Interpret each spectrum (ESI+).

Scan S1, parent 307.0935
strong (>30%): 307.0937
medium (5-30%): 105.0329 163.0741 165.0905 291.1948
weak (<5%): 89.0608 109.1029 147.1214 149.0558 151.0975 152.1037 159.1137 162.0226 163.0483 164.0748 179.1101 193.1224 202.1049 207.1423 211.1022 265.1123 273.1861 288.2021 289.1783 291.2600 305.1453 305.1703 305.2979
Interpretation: Likely formula C17H16O4 ([M+Na]+, ion C17H16NaO4+). (p = 0.86). Eluted at 5.7 min.
Candidates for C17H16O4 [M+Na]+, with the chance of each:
CC(COC(=O)c1ccccc1)OC(=O)c1ccccc1, p=0.33
3-benzoyloxypropyl benzoate, O=C(OCCCOC(=O)c1ccccc1)c1ccccc1, p=0.13
propyl 4-benzoyloxybenzoate, CCCOC(=O)c1ccc(OC(=O)c2ccccc2)cc1, p=0.03
something else, p=0.51
Annotated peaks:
105.0329 = C7H5O+
149.0558 = C7H10NaO2+
163.0741 = C10H11O2+
165.0905 = C10H13O2+
307.0937 = precursor

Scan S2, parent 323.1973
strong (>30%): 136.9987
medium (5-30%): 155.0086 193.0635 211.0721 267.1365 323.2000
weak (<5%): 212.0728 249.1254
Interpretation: Best ion formula, uncertain: C15H32O5P+. A better scan would help confirm this. (p = 0.69). Eluted at 5.7 min.
Candidates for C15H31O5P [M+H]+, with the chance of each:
(1-dodecoxy-1-oxopropan-2-yl)phosphonic acid, CCCCCCCCCCCCOC(=O)C(C)P(=O)(O)O, p=0.16
butyl 3-dibutoxyphosphorylpropanoate, CCCCOC(=O)CCP(=O)(OCCCC)OCCCC, p=0.04
(3-dodecoxy-3-oxopropyl)phosphonic acid, CCCCCCCCCCCCOC(=O)CCP(=O)(O)O, p=0.03
butyl 3-[bis[(2-methylpropan-2-yl)oxy]phosphoryl]propanoate, CCCCOC(=O)CCP(=O)(OC(C)(C)C)OC(C)(C)C, p=0.03
something else, p=0.74
Annotated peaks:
136.9987 = C3H6O4P+
155.0086 = C3H8O5P+
211.0721 = C7H16O5P+
323.2000 = precursor

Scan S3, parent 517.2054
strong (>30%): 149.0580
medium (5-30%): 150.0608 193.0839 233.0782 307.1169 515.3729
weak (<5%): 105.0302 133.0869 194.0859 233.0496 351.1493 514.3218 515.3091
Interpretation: Best ion formula, uncertain: C27H33O10+. A better scan would help confirm this. (p = 0.78). Eluted at 5.7 min.
Annotated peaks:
149.0580 = C9H9O2+
193.0839 = C11H13O3+
307.1169 = C16H19O6+

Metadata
Sample origin: Homo sapiens
Acquired on: maXis
Material: feces
Project: Danone fermentation study
Keywords: fecal, fermentation, fermented foods
